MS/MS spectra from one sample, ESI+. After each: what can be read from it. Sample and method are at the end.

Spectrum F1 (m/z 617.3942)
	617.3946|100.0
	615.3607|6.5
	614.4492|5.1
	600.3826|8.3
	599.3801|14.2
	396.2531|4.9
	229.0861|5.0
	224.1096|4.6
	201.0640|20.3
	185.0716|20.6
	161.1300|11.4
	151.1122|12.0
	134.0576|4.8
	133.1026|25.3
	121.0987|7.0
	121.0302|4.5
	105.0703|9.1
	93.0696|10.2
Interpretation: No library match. No confident formula. By mass alone: 151.1122 C10H15O+, 105.0703 C8H9+, 93.0696 C7H9+. Retention 9.6 min.

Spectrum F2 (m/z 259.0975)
	259.0975|100.0 "C15H15O4+ (precursor)"
	244.0726|4.5 "C14H12O4+•"
	243.0675|2.1
	231.1026|1.3
	230.0560|2.8
	229.0500|16.1 "C13H9O4+ (loss of C2H6)"
	227.0710|6.3 "C14H11O3+ (loss of CH4O)"
	218.0546|1.4
	217.0847|2.4
	217.0501|6.9 "C12H9O4+ (loss of C3H6)"
	205.0504|8.8 "C11H9O4+ (loss of C4H6)"
	203.0704|1.7 "C12H11O3+ (loss of C3H4O)"
	202.0271|1.3
	201.0563|3.7
	193.0495|1.2 "C10H9O4+ (loss of C5H6)"
	189.0550|6.9 "C11H9O3+ (loss of C4H6O)"
	177.0533|1.3
	161.0593|2.0 "C10H9O2+ (loss of C5H6O2)"
Interpretation: Ion C15H15O4+, likely [M+H]+ of C15H14O4; structure open. Retention 9.6 min.

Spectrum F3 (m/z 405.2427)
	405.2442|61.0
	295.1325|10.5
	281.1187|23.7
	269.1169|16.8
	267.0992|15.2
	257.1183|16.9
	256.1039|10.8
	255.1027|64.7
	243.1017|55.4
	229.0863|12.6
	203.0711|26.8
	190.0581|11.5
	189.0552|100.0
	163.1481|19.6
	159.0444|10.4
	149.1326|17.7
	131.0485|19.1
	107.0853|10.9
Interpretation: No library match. No confident formula. By mass alone: 163.1481 C12H19+, 149.1326 C11H17+, 107.0853 C8H11+. Retention 9.7 min.

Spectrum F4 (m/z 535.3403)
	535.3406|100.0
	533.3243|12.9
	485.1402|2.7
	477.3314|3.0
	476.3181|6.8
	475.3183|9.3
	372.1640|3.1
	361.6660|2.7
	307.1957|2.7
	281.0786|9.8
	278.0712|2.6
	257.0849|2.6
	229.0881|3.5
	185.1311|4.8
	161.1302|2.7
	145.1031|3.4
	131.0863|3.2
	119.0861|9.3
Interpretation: Ion C32H48NaO5+, likely [M+Na]+ of C32H48O5; structure open. Retention 9.7 min.

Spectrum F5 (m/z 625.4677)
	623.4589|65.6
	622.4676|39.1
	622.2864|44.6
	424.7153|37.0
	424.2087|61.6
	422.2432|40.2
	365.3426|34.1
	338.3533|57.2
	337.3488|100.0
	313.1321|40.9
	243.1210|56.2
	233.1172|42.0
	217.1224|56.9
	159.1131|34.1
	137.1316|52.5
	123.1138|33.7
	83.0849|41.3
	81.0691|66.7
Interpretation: Tentative composition C36H65O8+. Much of the strong signal is not assigned to this ion. Retention 9.7 min.

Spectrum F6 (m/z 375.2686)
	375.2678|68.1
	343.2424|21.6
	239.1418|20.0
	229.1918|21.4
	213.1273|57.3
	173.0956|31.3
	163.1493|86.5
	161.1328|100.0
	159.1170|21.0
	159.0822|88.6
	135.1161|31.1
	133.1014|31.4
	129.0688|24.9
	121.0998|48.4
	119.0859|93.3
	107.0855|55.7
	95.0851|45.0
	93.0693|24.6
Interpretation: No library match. No confident formula. Mass differences fit CH4O to 343.2424. By mass alone: 161.1328 C12H17+, 159.1170 C12H15+, 135.1161 C10H15+, 133.1014 C10H13+, 119.0859 C9H11+, 107.0855 C8H11+, 95.0851 C7H11+, 93.0693 C7H9+. Retention 9.8 min.

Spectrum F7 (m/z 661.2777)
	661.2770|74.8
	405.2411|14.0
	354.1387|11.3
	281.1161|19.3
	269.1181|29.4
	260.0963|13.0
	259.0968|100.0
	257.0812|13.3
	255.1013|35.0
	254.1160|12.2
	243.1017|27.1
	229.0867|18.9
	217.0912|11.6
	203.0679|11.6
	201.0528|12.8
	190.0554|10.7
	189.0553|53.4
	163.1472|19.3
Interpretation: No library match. No confident formula. By mass alone: 163.1472 C12H19+. Retention 9.8 min.

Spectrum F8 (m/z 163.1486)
	163.1479|100.0 "C12H19+ (precursor)"
	146.0591|1.3
	135.1149|2.3
	127.0462|1.6
	121.1026|6.1
	120.0923|3.7 "C9H12+•"
	119.0858|3.5 "C9H11+ (loss of C3H8)"
	116.0589|1.1
	107.0853|30.2 "C8H11+ (loss of C4H8)"
	107.0469|1.2
	105.0715|2.7
	95.0864|2.4 "C7H11+ (loss of C5H8)"
	94.0738|1.0
	93.0705|8.9 "C7H9+ (loss of C5H10)"
	92.0579|1.1
	83.0874|3.7
	81.0687|11.6
	79.0530|4.5
Interpretation: Tentative composition C12H19+. A better scan would help confirm this. Retention 9.8 min.

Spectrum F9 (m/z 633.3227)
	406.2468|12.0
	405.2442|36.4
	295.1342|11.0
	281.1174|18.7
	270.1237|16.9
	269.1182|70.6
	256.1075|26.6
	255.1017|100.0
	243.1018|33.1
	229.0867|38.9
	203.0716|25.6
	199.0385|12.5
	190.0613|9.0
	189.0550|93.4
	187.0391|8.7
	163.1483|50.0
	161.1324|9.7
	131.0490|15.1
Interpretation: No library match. No confident formula. By mass alone: 163.1483 C12H19+, 161.1324 C12H17+. Retention 9.8 min.

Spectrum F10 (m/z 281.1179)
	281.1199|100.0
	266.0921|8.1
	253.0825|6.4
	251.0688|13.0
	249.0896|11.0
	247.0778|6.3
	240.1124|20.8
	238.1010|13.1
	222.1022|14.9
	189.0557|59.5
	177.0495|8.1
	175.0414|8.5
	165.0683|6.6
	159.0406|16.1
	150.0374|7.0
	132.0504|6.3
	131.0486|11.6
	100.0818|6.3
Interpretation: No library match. No confident formula. Retention 9.8 min.

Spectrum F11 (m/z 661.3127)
	661.3141|100.0 "C40H46NaO7+ (precursor)"
	659.2859|7.8
	600.3666|3.9
	593.2426|2.4
	421.2273|7.6
	420.2238|21.2
	419.2195|80.8
	405.2418|2.6
	387.1939|4.4
	352.1628|6.8
	351.1562|43.6 "C20H24NaO4+"
	269.1140|3.4 "C15H18NaO3+"
	265.0858|9.1 "C17H13O3+"
	262.1134|3.8
	259.0981|8.9
	189.0549|3.7 "C11H9O3+"
	147.1174|2.5
	119.0829|2.5
Interpretation: Tentative composition C40H46NaO7+. Retention 9.9 min.

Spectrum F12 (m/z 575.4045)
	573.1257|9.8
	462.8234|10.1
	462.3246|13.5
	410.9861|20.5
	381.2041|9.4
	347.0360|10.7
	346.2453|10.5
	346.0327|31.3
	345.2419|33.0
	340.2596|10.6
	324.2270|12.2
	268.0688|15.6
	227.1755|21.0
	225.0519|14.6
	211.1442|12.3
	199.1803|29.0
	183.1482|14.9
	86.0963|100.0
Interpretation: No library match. No confident formula. By mass alone: 86.0963 C5H12N+. Possible markers: 86.0963 (leucine or isoleucine immonium). Retention 9.9 min.

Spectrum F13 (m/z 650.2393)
	650.2411|100.0 "C38H36NO9+ (precursor)"
	647.4738|4.3
	341.1171|4.4
	340.1162|12.0 "C19H18NO5+"
	339.1089|12.9 "C16H19O8+"
	338.1015|63.9 "C19H16NO5+"
	324.0913|4.0
	313.1477|6.7
	311.1133|9.7
	310.1076|44.0 "C18H16NO4+"
	310.0696|10.3 "C17H12NO5+"
	308.0635|3.5
	284.0592|3.8
	280.0597|4.0 "C16H10NO4+"
	268.0572|3.6
	267.0499|4.9 "C12H11O7+"
	255.0636|3.4
	243.1003|3.4 "C15H15O3+"
Interpretation: Ion C38H36NO9+, likely [M+H]+ of C38H35NO9; structure open. Retention 10.1 min.

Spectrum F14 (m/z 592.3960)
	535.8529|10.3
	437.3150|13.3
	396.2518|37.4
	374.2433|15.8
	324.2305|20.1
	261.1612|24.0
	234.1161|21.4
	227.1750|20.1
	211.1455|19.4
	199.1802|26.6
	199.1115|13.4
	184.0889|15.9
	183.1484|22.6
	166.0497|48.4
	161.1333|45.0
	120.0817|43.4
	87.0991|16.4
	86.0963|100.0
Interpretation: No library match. No confident formula. By mass alone: 86.0963 C5H12N+. Possible markers: 86.0963 (leucine or isoleucine immonium). Retention 10.1 min.

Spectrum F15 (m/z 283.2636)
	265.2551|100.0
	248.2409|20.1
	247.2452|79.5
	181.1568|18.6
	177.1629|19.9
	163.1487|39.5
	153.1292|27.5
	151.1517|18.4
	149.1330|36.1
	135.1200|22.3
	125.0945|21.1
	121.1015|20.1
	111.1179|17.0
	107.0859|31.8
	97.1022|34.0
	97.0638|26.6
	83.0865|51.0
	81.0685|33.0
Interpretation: Ion formula C18H35O2+; adduct and structure open. Retention 10.1 min.

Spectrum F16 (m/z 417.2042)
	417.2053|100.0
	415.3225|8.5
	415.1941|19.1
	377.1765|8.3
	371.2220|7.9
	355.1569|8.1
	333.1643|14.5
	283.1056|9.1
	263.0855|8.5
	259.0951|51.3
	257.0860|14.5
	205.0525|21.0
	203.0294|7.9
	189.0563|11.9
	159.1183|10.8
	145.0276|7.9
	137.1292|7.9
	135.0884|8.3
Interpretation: Tentative composition C25H30NaO4+. This ion alone may not settle the call. Retention 10.2 min.

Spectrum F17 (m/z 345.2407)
	343.2244|15.6
	343.1368|10.8
	340.0443|12.8
	269.1764|8.5
	267.0816|9.3
	255.1213|8.3
	245.0807|12.3
	244.1854|13.1
	243.1741|100.0 "C17H23O+"
	243.1281|8.0
	223.1992|8.5
	221.1868|10.3 "C13H26NaO+"
	183.0968|8.0
	143.0726|15.8
	137.0562|8.3
	133.1022|10.6
	125.0567|39.5 "C5H10NaO2+"
	81.0308|56.8 "C3H6NaO+"
Interpretation: Tentative composition C20H34NaO3+. Retention 10.2 min.

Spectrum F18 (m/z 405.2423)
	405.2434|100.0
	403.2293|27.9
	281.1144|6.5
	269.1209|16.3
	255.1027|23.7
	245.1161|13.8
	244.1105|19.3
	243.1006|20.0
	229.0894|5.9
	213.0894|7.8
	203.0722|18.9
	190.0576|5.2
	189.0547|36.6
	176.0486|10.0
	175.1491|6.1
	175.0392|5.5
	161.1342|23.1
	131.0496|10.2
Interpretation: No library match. No confident formula. Retention 10.2 min.

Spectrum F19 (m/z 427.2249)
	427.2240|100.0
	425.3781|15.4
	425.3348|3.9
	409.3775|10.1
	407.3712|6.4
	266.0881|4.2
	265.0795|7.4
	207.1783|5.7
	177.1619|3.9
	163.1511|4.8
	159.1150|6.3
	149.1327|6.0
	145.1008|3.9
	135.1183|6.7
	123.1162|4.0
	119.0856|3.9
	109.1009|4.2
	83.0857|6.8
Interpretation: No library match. No confident formula. By mass alone: 149.1327 C11H17+, 145.1008 C11H13+, 123.1162 C9H15+, 119.0856 C9H11+, 109.1009 C8H13+, 83.0857 C6H11+. Retention 10.2 min.

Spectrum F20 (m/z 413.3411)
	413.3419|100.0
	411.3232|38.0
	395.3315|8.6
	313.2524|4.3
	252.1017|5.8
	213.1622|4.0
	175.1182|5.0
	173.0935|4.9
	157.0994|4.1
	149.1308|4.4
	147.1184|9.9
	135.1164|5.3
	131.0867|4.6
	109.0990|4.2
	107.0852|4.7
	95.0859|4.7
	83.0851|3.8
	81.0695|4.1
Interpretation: Ion formula C28H45O2+; adduct and structure open. Retention 10.3 min.

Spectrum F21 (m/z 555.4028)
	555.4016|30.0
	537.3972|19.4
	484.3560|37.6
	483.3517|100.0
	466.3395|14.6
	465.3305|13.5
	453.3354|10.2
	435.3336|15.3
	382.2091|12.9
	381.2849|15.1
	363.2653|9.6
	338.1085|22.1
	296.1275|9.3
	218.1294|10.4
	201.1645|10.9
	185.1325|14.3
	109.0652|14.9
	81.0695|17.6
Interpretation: Tentative composition C35H55O5+. A better scan would help confirm this. Retention 10.3 min.

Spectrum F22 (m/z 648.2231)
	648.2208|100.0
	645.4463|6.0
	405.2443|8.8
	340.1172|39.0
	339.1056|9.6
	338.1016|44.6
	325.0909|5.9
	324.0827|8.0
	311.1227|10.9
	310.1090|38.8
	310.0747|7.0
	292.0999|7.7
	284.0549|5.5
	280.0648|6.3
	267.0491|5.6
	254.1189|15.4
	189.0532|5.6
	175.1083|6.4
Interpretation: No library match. Tentative formulas, best first: C30H38N3O11S+ 0.12. Retention 10.4 min.

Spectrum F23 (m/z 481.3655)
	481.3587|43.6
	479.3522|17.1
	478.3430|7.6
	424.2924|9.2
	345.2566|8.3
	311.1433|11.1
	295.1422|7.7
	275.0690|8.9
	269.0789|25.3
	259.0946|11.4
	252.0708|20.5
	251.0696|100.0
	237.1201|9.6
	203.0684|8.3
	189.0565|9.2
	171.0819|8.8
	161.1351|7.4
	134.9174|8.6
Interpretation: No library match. No confident formula. Retention 10.4 min.

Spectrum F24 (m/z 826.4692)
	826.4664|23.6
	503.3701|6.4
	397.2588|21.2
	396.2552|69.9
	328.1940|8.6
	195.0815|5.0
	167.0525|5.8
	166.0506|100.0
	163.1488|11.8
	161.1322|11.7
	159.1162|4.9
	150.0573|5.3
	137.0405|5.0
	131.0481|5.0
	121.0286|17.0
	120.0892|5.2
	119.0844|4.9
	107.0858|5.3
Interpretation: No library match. No confident formula. By mass alone: 161.1322 C12H17+, 107.0858 C8H11+. Retention 10.4 min.

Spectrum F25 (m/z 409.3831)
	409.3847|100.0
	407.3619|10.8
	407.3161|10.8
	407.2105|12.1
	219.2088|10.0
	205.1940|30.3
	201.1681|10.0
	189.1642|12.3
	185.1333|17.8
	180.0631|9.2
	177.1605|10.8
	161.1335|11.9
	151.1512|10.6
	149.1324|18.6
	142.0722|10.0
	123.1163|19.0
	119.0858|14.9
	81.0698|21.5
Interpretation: Tentative composition C30H49+. Retention 10.5 min.

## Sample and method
Sample origin: Citrus sinensis
Mass spectrometer: maXis 4G
Preparation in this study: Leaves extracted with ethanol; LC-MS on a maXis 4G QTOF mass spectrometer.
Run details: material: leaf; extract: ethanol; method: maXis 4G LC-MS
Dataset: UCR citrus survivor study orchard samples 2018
